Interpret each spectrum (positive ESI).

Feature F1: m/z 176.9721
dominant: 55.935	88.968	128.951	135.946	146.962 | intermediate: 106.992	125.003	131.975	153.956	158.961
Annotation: Likely inorganic or metal-containing ion. Observed at 6 s.

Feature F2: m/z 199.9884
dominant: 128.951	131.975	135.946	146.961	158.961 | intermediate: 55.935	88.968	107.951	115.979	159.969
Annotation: Likely inorganic or metal-containing ion. Observed at 6 s.

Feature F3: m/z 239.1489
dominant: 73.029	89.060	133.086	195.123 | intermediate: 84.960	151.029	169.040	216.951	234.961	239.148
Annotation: [M+H]+ of C10H22O6; best candidate, uncertain: pentaethylene glycol, OCCOCCOCCOCCOCCO. Class: Organooxygen compounds. Observed at 6 s.
Annotated peaks: 239.148 precursor; 195.123 C8H19O5+; 133.086 C6H13O3+; 89.060 C4H9O2+; 73.029 C3H5O2+
Possible structures for C10H22O6 [M+H]+ (probability): 0.70 pentaethylene glycol, OCCOCCOCCOCCOCCO; 0.30 something else

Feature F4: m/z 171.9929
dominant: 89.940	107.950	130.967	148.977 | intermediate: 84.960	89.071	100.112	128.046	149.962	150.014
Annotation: Likely inorganic or metal-containing ion. Observed at 7 s.

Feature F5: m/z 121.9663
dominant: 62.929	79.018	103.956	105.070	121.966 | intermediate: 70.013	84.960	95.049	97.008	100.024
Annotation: Mass differences fit H2O to 103.956. No confident formula. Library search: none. Observed at 7 s.

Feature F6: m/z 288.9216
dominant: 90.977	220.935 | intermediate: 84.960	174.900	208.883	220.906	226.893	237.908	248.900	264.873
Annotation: Likely inorganic or metal-containing ion. Observed at 7 s.

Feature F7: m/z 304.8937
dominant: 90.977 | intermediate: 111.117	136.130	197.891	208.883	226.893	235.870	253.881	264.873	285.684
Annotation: Likely inorganic or metal-containing ion. Observed at 8 s.

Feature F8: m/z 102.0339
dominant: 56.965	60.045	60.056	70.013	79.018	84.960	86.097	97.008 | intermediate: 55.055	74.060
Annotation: No confident formula. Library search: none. Observed at 8 s.

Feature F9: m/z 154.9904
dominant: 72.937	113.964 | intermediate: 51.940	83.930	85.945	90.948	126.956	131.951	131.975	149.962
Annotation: Likely inorganic or metal-containing ion. Observed at 8 s.

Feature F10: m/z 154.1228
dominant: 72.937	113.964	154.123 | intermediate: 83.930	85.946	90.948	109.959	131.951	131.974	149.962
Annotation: Likely inorganic or metal-containing ion. Observed at 11 s.

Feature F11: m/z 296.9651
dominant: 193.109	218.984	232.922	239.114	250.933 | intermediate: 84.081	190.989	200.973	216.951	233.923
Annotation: Likely inorganic or metal-containing ion. A better scan would help confirm this. Observed at 12 s.

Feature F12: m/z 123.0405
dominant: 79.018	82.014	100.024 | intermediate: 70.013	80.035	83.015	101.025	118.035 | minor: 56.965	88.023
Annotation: Probably not a sample metabolite as such: magnesium adduct ion, MgC4H7N2O+. Observed at 12 s.

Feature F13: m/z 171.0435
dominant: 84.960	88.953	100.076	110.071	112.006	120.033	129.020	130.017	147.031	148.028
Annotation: Small ions: 110.071 C5H8N3+. No confident formula. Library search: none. Observed at 12 s.

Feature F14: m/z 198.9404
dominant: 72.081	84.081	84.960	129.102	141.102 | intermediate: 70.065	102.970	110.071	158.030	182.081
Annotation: No confident formula. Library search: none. Observed at 13 s.

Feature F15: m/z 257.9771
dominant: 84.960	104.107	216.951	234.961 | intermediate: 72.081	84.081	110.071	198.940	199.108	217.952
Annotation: Likely inorganic or metal-containing ion. Observed at 13 s.

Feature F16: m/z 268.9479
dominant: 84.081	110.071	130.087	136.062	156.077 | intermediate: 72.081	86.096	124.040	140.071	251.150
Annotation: No confident formula. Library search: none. Observed at 15 s.

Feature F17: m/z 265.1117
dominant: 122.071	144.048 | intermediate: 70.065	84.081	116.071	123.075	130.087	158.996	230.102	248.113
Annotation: Ion formula C12H17N4OS+; adduct and structure open. Class: Diazines. A better scan would help confirm this. Observed at 15 s.
Annotated peaks: 144.048 C6H10NOS+; 122.071 C6H8N3+; 84.081 C5H10N+; 70.065 C4H8N+

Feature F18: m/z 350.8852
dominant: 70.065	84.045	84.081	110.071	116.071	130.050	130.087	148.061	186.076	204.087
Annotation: Small ions: 148.061 C5H10NO4+, 130.087 C6H12NO2+, 130.050 C5H8NO3+, 116.071 C5H10NO2+, 110.071 C5H8N3+, 84.081 C5H10N+, 84.045 C4H6NO+, 70.065 C4H8N+. No confident formula. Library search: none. Observed at 15 s.

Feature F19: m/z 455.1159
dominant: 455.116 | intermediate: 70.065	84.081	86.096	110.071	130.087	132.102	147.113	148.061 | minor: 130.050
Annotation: Small ions: 148.061 C5H10NO4+, 147.113 C6H15N2O2+, 132.102 C6H14NO2+, 130.087 C6H12NO2+, 130.050 C5H8NO3+, 110.071 C5H8N3+, 86.096 C5H12N+, 84.081 C5H10N+, 70.065 C4H8N+. Candidate ion formulas, none certain: C16H19N6O10+ 0.17. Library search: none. Observed at 16 s.

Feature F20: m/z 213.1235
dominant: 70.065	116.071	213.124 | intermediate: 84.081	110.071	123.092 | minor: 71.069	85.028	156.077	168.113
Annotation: [M+H]+ of C10H16N2O3; probably Pro-Pro, O=C(O)C1CCCN1C(=O)C1CCCN1 or a near isomer. Class: Carboxylic acids and derivatives. Observed at 16 s.
Annotated peaks: 213.124 precursor; 123.092 C7H11N2+; 116.071 C5H10NO2+; 85.028 C4H5O2+; 84.081 C5H10N+; 70.065 C4H8N+
Possible structures for C10H16N2O3 [M+H]+ (probability): 0.73 Pro-Pro, O=C(O)C1CCCN1C(=O)C1CCCN1; 0.27 something else

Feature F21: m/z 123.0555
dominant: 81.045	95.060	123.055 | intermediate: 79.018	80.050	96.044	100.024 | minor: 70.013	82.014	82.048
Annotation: Likely formula C6H6N2O ([M+H]+, ion C6H7N2O+). Observed at 17 s.
Annotated peaks: 123.055 precursor; 96.044 C5H6NO+; 95.060 C5H7N2+; 81.045 C4H5N2+; 80.050 C5H6N+; 79.018 C5H3O+
Possible structures (probability): 0.40 2-Acetylpyrazine, CC(=O)c1cnccn1 as [M+H]+; 0.07 imidazole propionate, O=C(O)CCc1c[nH]cn1 as [M+H-H2O]+; 0.53 something else

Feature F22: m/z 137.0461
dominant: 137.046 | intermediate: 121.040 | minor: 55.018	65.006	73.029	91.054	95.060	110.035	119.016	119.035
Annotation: Ion formula C5H5N4O+; adduct and structure open. Observed at 18 s.

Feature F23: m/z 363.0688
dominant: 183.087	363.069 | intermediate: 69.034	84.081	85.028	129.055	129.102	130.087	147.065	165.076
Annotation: Small ions: 165.076 C6H13O5+, 147.065 C6H11O4+, 130.087 C6H12NO2+, 129.102 C6H13N2O+, 129.055 C6H9O3+, 85.028 C4H5O2+, 84.081 C5H10N+, 69.034 C4H5O+. No confident formula. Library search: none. Observed at 18 s.

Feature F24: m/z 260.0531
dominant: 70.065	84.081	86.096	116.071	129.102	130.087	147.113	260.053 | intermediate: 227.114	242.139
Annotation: Likely formula C8H15NO6 ([M+K]+, ion C8H15KNO6+). This ion alone may not settle the call. Observed at 18 s.
Annotated peaks: 260.053 precursor; 130.087 C6H12NO2+; 116.071 C5H10NO2+; 86.096 C5H12N+; 84.081 C5H10N+; 70.065 C4H8N+

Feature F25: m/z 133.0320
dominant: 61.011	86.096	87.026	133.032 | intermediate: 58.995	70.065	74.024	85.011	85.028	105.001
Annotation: Mass differences fit CH2O2 to 87.026, CH4S to 85.028. Small ions: 85.028 C4H5O2+. No confident formula. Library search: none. Observed at 19 s.

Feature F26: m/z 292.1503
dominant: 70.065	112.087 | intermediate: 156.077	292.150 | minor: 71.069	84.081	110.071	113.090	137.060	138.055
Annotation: Mass differences fit C6H12O6 to 112.087. Candidate ion formulas, none certain: C11H22N3O6+ 0.80. The first would be C11H21N3O6 as [M+H]+. Under C11H22N3O6+: assigned ions: 156.077 C6H10N3O2+, 112.087 C5H10N3+, 84.081 C5H10N+, 70.065 C4H8N+. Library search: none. Observed at 19 s.

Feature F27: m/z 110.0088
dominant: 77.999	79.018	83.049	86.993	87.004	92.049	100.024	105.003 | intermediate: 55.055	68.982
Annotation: Probably not a sample metabolite as such: magnesium adduct ion, MgC3H4NO2+. Observed at 19 s.

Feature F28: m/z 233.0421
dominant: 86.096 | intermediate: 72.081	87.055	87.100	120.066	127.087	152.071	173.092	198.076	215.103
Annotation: Small ions: 87.055 C3H7N2O+, 72.081 C4H10N+. No confident formula. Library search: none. Observed at 20 s.

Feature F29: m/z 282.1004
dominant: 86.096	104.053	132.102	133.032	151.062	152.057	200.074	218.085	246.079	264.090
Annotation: Mass differences fit H2O to 264.090, 2 H2O to 246.079, CH2O2 + H2O to 218.085. Candidate ion formulas, none certain: C10H20NO6S+ 0.52; C13H17ClN3O2+ 0.32; C12H17N3O3P+ 0.10. The first would be C10H19NO6S as [M+H]+. Under C10H20NO6S+: fragments: 264.090 C10H18NO5S+, 246.079 C10H16NO4S+, 218.085 C9H16NO3S+, 200.074 C9H14NO2S+, 133.032 C5H9O2S+, 132.102 C6H14NO2+, 104.053 C4H10NS+, 86.096 C5H12N+. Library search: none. Observed at 21 s.

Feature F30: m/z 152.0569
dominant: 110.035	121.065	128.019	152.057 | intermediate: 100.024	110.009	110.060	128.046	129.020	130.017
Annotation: Ion formula C5H6N5O+; adduct and structure open. Observed at 24 s.

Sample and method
Species: Homo sapiens
Instrument: Q Exactive
Preparation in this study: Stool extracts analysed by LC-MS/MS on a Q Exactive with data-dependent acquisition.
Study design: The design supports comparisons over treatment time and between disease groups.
Time: week 1
Clinical group: inflammatory bowel disease
Material: feces
Title: Untargeted Metabolomics Samples UCSD
